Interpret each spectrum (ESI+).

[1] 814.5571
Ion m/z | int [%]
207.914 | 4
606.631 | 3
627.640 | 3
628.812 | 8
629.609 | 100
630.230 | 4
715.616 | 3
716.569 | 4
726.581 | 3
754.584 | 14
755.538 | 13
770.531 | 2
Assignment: Ion formula probably C44H81NO10P+. Elutes at 3232 s.

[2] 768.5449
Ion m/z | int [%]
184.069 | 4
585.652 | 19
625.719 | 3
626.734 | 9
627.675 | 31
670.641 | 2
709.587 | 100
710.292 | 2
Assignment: Ion formula probably C41H80NNaO8P+. A better scan would help confirm this. Elutes at 3236 s.

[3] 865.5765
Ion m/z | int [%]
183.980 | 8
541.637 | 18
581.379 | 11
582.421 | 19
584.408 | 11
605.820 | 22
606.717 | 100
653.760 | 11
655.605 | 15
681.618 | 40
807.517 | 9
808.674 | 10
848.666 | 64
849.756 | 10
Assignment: Ion formula probably C45H86O13P+. Another ion of the same compound would help confirm this. Some main peaks are unassigned, so the spectrum may be mixed. Elutes at 3169 s.

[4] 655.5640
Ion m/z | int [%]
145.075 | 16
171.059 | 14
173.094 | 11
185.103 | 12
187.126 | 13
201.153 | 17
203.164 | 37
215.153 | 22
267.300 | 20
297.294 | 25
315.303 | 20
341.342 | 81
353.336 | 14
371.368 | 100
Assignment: Ion formula probably C43H75O4+. Elutes at 3162 s.

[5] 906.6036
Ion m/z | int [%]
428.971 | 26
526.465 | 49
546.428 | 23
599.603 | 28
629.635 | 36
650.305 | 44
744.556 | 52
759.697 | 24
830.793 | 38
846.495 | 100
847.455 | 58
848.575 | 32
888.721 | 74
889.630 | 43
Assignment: Ion formula probably C47H89NO13P+. Elutes at 3160 s.

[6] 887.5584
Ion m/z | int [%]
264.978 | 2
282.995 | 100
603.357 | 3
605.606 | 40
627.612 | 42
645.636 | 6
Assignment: Ion formula probably C45H85NaO13P+. A better scan would help confirm this. Elutes at 3179 s.

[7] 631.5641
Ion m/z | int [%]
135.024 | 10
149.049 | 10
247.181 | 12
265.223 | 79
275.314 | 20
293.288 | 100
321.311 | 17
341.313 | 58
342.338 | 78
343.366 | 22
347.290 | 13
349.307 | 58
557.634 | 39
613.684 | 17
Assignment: Ion formula probably C41H75O4+. A better scan would help confirm this. Some main peaks are unassigned, so the spectrum may be mixed. Elutes at 3194 s.

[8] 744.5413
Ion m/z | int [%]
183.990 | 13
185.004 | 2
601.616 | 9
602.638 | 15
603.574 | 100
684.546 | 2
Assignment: Ion formula probably C41H77NO8P+. The selected precursor is its M+2 isotope peak. Elutes at 3265 s.

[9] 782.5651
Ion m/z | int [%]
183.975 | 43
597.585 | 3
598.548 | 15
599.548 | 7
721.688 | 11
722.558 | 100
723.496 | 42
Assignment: Ion formula probably C42H82NNaO8P+. Elutes at 3151 s.

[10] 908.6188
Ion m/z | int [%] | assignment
277.332 | 14 | 
286.943 | 100 | C5H4O12P+
526.479 | 16 | 
561.516 | 39 | 
577.505 | 20 | C33H69O7+
579.570 | 15 | C38H75O3+
626.403 | 15 | C30H61NO10P+
627.610 | 21 | 
645.689 | 17 | C45H89O+
649.663 | 53 | 
848.605 | 63 | C45H87NO11P+ (loss of C2H4O2)
849.536 | 27 | 
890.876 | 53 | 
891.839 | 22 | 
Assignment: Ion formula probably C47H91NO13P+. Confidence 0.55. Elutes at 3206 s.

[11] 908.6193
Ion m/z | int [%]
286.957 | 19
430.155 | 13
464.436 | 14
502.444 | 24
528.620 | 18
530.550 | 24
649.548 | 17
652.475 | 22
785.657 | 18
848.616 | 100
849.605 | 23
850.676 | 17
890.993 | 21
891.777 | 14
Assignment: Tentatively the lipid PI 38:2 (C47H87O13P, [M+NH4]+). Elutes at 3270 s.

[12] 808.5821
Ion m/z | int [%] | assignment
184.029 | 100 | C8H9O3P+•
624.638 | 5 | 
625.607 | 5 | 
747.700 | 3 | 
748.627 | 34 | 
749.625 | 12 | 
Assignment: Ion formula probably C46H83NO8P+. A better scan would help confirm this. Confidence 0.83. Elutes at 3244 s.

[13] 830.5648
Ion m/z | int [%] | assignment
146.982 | 30 | C2H5NaO4P+
184.074 | 4 | 
515.254 | 2 | 
625.520 | 17 | C41H69O4+
647.502 | 100 | 
648.510 | 2 | 
771.495 | 45 | C43H73NaO8P+ (loss of C3H9N)
830.568 | 21 | C46H82NNaO8P+ (precursor)
Assignment: Likely formula C46H82NO8P ([M+Na]+, ion C46H82NNaO8P+). Likely class: Glycerophospholipids. Confidence 0.78. Elutes at 3192 s.

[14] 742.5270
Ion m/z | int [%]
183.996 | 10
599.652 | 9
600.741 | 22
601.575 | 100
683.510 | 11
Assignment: Ion formula probably C41H75NO8P+. The selected precursor is its M+2 isotope peak. Elutes at 3219 s.

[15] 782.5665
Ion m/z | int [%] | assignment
184.015 | 100 | 
598.543 | 6 | C36H72NO5+
721.580 | 3 | 
722.557 | 32 | 
723.554 | 13 | C42H78NO6P+•
Assignment: Likely formula C44H80NO8P ([M+H]+, ion C44H81NO8P+). Likely class: Glycerophospholipids. Confidence 0.80. Elutes at 3213 s.

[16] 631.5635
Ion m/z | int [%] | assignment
95.085 | 53 | C7H11+
97.101 | 20 | C7H13+
107.085 | 8 | C8H11+
109.101 | 36 | C8H13+
111.117 | 9 | C8H15+
121.101 | 14 | C9H13+
123.117 | 20 | C9H15+
135.117 | 10 | C10H15+
137.133 | 9 | C10H17+
161.133 | 10 | C12H17+
267.269 | 9 | C18H35O+
273.258 | 9 | C20H33+
341.305 | 73 | C21H41O3+
631.566 | 100 | C41H75O4+ (precursor)
Assignment: Likely formula C41H76O5 ([M+H-H2O]+, ion C41H75O4+). Confidence 0.91. Elutes at 3254 s.

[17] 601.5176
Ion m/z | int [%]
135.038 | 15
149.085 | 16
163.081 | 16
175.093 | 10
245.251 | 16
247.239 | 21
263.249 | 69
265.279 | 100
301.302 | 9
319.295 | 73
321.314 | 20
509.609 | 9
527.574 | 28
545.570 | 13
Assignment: Ion formula probably C39H69O4+. A better scan would help confirm this. Some main peaks are unassigned, so the spectrum may be mixed. Elutes at 3264 s.

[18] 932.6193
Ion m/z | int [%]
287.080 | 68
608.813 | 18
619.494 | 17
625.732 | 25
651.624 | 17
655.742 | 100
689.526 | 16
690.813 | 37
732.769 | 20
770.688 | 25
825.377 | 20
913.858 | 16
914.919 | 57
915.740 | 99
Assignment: Ion formula probably C49H91NO13P+. Some main peaks are unassigned, so the spectrum may be mixed. Elutes at 3164 s.

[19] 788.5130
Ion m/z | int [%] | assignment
120.966 | 12 | 
164.008 | 38 | C2H8NNaO4P+
184.073 | 52 | 
185.077 | 10 | 
186.078 | 8 | 
339.290 | 5 | C21H39O3+
441.238 | 2 | 
463.223 | 4 | 
603.535 | 19 | C39H71O4+
625.520 | 20 | 
647.501 | 100 | 
665.511 | 3 | 
745.479 | 32 | C41H71NaO8P+ (loss of C2H5N)
788.520 | 14 | C43H76NNaO8P+ (precursor)
Assignment: Ion formula probably C43H76NNaO8P+. Likely class: Glycerophospholipids. Confidence 0.84. Elutes at 3256 s.

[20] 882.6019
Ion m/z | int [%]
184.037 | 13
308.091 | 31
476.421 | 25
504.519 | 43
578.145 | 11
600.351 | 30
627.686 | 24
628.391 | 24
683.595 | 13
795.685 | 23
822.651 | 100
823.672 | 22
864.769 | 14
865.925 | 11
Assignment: Ion formula probably C45H89NO13P+. Another ion of the same compound would help confirm this. Elutes at 3156 s.

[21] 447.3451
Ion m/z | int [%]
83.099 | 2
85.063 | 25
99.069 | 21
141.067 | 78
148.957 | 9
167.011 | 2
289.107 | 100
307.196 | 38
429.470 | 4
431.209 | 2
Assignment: Ion formula probably C28H47O4+. A better scan would help confirm this. Some main peaks are unassigned, so the spectrum may be mixed. Elutes at 3183 s.

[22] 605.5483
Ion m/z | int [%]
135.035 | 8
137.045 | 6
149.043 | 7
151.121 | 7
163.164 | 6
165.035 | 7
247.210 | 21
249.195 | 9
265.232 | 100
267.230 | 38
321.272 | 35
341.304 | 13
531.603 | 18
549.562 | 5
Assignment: Ion formula probably C39H73O4+. A better scan would help confirm this. Elutes at 3218 s.

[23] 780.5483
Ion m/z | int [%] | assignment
95.085 | 2 | 
146.982 | 100 | C2H5NaO4P+
184.073 | 40 | 
441.238 | 2 | 
465.238 | 5 | C23H39NaO6P+
575.504 | 48 | C37H67O4+
597.485 | 77 | 
721.478 | 12 | C39H71NaO8P+ (loss of C3H9N)
780.550 | 3 | C42H80NNaO8P+ (precursor)
Assignment: Likely formula C42H80NO8P ([M+Na]+, ion C42H80NNaO8P+). Likely class: Glycerophospholipids. Confidence 0.83. Elutes at 3215 s.

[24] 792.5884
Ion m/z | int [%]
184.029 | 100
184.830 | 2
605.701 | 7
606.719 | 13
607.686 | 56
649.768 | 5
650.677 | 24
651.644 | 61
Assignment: Ion formula probably C46H83NO7P+. A better scan would help confirm this. Some main peaks are unassigned, so the spectrum may be mixed. Elutes at 3197 s.

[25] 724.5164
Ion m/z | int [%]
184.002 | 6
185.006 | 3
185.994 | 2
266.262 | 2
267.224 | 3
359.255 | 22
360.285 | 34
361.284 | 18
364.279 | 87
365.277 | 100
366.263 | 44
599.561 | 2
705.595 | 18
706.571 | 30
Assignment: Ion formula probably C41H73NO7P+. The selected precursor is its M+2 isotope peak. Elutes at 3203 s.

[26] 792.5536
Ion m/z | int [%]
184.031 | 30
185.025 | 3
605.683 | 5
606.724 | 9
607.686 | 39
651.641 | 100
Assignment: Ion formula probably C45H79NO8P+. A better scan would help confirm this. Some main peaks are unassigned, so the spectrum may be mixed. Elutes at 3259 s.

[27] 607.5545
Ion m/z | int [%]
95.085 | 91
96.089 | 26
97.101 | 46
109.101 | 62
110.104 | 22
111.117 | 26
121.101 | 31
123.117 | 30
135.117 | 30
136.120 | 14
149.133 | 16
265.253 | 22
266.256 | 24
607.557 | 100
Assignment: Fragments with one fitting formula: 149.133 C11H17+, 135.117 C10H15+, 123.117 C9H15+, 121.101 C9H13+, 111.117 C8H15+, 109.101 C8H13+, 97.101 C7H13+, 95.085 C7H11+. Candidate ion formulas, none certain: C41H71N2O+ (67% of fragment height). Elutes at 3169 s.

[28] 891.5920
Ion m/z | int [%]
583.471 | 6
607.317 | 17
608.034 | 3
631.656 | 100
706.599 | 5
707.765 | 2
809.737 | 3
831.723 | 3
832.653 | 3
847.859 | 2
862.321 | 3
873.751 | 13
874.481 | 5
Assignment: Ion formula probably C47H88O13P+. Another ion of the same compound would help confirm this. Some main peaks are unassigned, so the spectrum may be mixed. Elutes at 3220 s.

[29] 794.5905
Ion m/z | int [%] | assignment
184.007 | 100 | 
184.996 | 23 | 
186.055 | 7 | C11H8NO2+
607.599 | 8 | 
608.639 | 4 | 
609.626 | 15 | 
611.549 | 2 | 
651.624 | 13 | 
652.623 | 7 | C41H82NO4+
653.609 | 32 | C41H81O5+
712.591 | 8 | 
735.619 | 3 | 
776.772 | 2 | 
Assignment: Ion formula probably C42H85NO10P+. A better scan would help confirm this. Confidence 0.72. Elutes at 3207 s.

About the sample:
Species: Homo sapiens
MS platform: LTQ Orbitrap Velos
Preparation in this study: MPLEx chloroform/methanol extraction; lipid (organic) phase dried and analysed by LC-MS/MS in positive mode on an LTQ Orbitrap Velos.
Sample: time: 24 hours; treatment: mock infection; method: lipidomics, positive mode; material: Calu-3 2B4 cells
Data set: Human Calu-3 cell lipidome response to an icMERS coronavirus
